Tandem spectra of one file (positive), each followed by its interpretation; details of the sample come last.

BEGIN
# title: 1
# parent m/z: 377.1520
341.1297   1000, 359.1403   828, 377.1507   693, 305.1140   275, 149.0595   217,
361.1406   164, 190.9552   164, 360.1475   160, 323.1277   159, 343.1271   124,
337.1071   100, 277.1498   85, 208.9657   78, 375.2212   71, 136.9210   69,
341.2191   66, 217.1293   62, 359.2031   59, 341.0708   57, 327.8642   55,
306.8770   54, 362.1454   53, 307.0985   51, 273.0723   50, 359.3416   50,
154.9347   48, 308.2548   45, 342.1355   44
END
Ion formula probably C22H21N2O4+. A better scan would help confirm this. Estimated probability 0.72. Elutes at 5.4 min.
Ranked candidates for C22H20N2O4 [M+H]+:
  2,5-bis(4-methylanilino)terephthalic acid, Cc1ccc(Nc2cc(C(=O)O)c(Nc3ccc(C)cc3)cc2C(=O)O)cc1, p=24%
  2,5-bis(2-methylanilino)terephthalic acid, Cc1ccccc1Nc1cc(C(=O)O)c(Nc2ccccc2C)cc1C(=O)O, p=6%
  other, p=70%
Peak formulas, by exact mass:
  377.1507: C22H21N2O4+ (precursor)
  359.1403: C22H19N2O3+ loss of H2O
  341.1297: C22H17N2O2+ loss of 2 H2O
  323.1277: C20H19O4+ loss of C2H2N2
  307.0985: C19H15O4+ loss of C3H6N2
  305.1140: C20H17O3+ loss of C2H4N2O
  149.0595: C9H9O2+

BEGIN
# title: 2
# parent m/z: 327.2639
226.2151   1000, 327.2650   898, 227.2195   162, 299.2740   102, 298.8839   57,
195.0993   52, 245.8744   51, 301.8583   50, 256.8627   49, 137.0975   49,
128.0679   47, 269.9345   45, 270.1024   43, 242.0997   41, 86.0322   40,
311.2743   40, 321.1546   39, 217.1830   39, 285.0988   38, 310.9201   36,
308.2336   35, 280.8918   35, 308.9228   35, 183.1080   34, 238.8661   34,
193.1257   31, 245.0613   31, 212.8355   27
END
Ion formula probably C18H35N2O3+. A better scan would help confirm this. Estimated probability 0.73. Elutes at 5.5 min.
Peak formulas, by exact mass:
  327.2650: C18H35N2O3+ (precursor)
  226.2151: C14H28NO+
  137.0975: C9H13O+

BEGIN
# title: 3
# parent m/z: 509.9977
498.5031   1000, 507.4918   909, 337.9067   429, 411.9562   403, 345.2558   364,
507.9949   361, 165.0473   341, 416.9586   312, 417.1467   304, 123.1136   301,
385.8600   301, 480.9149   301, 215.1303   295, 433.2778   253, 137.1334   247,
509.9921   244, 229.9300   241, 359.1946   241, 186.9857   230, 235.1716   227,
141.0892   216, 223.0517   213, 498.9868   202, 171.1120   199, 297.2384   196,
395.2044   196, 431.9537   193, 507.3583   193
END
Mass differences fit C6H6 to 431.9537. Fragments with one fitting formula: 137.1334 C10H17+. Elutes at 5.5 min.

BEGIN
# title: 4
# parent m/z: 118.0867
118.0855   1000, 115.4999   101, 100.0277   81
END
Ion formula probably C5H12NO2+. A better scan would help confirm this. Elutes at 5.6 min.

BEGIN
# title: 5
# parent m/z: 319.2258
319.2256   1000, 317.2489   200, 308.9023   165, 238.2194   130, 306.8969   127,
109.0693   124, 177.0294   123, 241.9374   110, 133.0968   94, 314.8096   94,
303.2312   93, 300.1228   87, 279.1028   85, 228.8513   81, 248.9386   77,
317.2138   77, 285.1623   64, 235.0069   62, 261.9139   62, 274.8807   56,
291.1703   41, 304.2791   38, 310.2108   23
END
Ion formula probably C18H32NaO3+. Another ion of the same compound would help confirm this. Elutes at 5.5 min.

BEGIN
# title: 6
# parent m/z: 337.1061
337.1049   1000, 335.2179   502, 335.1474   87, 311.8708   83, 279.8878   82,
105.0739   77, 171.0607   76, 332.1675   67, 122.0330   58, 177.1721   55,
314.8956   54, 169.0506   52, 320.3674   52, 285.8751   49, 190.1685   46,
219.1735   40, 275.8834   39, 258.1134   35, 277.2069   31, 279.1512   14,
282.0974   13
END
Ion formula probably C18H18NaO5+. Another ion of the same compound would help confirm this. Elutes at 5.5 min.

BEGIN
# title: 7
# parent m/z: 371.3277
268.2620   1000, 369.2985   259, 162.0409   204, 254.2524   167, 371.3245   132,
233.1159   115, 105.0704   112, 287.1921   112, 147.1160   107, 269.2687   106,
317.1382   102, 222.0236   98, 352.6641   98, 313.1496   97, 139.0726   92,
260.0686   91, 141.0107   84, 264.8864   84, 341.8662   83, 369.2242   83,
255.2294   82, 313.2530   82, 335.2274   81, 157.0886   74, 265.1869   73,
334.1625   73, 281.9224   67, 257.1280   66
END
Ion formula probably C21H43N2O3+. A better scan would help confirm this. Estimated probability 0.80. Elutes at 5.6 min.
Peak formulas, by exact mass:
  371.3245: C21H43N2O3+ (precursor)
  268.2620: C17H34NO+
  255.2294: C16H31O2+
  147.1160: C11H15+
  105.0704: C8H9+

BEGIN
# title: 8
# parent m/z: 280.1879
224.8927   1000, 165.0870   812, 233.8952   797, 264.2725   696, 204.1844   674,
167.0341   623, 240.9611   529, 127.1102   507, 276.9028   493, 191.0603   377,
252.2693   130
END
Ion formula C14H27NNaO3+; adduct and structure open. Another ion of the same compound would help confirm this. Some main peaks are unassigned, so the spectrum may be mixed. Elutes at 5.5 min.

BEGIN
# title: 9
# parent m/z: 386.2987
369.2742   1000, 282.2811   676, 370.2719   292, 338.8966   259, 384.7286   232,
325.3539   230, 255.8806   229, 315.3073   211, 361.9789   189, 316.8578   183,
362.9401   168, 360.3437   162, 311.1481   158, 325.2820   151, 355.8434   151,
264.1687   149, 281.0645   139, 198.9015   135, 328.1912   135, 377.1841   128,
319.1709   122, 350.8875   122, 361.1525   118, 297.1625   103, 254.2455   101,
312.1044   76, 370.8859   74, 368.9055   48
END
Ion formula probably C20H40N3O4+. A better scan would help confirm this. Some main peaks are unassigned, so the spectrum may be mixed. Elutes at 5.6 min.

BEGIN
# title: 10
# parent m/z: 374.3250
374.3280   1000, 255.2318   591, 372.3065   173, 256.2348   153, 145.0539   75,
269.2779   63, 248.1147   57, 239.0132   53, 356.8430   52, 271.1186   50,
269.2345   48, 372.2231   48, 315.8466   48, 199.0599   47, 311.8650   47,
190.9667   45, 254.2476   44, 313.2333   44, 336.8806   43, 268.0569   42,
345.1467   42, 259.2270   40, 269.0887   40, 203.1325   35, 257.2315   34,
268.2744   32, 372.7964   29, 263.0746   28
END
Ion formula probably C21H44NO4+. A better scan would help confirm this. Estimated probability 0.88. Elutes at 5.6 min.
Peak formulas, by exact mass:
  374.3280: C21H44NO4+ (precursor)
  259.2270: C15H31O3+
  255.2318: C16H31O2+
  254.2476: C16H32NO+

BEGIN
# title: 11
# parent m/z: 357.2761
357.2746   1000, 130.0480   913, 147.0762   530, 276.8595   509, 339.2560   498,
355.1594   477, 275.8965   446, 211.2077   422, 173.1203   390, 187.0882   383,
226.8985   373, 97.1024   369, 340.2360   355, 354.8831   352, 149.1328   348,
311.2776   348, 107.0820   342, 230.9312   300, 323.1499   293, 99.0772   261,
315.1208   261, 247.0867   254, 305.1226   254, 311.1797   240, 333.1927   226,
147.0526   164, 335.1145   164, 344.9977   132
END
Ion formula C19H37N2O4+; adduct and structure open. A better scan would help confirm this. Some main peaks are unassigned, so the spectrum may be mixed. Elutes at 5.6 min.

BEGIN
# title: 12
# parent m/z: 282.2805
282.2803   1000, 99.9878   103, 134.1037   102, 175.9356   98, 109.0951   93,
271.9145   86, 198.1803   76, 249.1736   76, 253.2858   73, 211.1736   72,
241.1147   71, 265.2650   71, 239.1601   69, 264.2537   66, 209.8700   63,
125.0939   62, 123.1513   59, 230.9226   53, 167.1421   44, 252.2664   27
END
Ion formula C18H36NO+; adduct and structure open. A better scan would help confirm this. Elutes at 5.5 min.

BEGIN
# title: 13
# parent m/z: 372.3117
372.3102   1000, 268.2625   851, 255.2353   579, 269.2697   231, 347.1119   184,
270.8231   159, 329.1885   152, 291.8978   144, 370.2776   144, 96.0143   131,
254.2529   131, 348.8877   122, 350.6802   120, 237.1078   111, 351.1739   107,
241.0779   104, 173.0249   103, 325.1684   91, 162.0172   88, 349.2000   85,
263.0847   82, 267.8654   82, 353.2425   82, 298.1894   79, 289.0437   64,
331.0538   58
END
Ion formula probably C21H42NO4+. Elutes at 5.6 min.

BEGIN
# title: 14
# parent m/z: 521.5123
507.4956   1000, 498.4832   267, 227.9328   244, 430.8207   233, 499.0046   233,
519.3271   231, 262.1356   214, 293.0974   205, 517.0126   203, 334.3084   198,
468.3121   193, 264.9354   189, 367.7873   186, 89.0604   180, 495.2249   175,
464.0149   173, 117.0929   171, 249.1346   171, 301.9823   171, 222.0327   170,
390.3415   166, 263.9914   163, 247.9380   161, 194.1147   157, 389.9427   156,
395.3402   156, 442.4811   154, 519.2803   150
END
Fragments with one fitting formula: 117.0929 C6H13O2+, 89.0604 C4H9O2+. Possible markers: 89.0604 (polyethylene glycol unit). Elutes at 5.5 min.

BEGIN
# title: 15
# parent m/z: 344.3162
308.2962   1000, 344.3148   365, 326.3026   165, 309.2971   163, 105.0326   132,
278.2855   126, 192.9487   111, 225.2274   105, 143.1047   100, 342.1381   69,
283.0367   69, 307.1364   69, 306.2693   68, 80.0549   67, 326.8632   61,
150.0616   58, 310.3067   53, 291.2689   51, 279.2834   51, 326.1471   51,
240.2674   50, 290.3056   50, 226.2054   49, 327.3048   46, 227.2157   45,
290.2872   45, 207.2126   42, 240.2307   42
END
Ion formula C20H42NO3+; adduct and structure open. A better scan would help confirm this. Estimated probability 0.97. Elutes at 5.4 min.
Peak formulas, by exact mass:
  344.3148: C20H42NO3+ (precursor)
  326.3026: C20H40NO2+ loss of H2O
  308.2962: C20H38NO+ loss of 2 H2O
  291.2689: C20H35O+ loss of 2 H2O + NH3
  290.2872: C20H36N+ loss of 3 H2O
  278.2855: C19H36N+ loss of CH6O3
  240.2674: C16H34N+
  240.2307: C15H30NO+

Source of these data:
Organism: Homo sapiens
Instrument: maXis
Sample: material: facial skin swab; extract: ethanol-water 1:1; method: C18 reverse phase, ESI positive, maXis; clinical group: healthy
Project: Shiseido skin samples
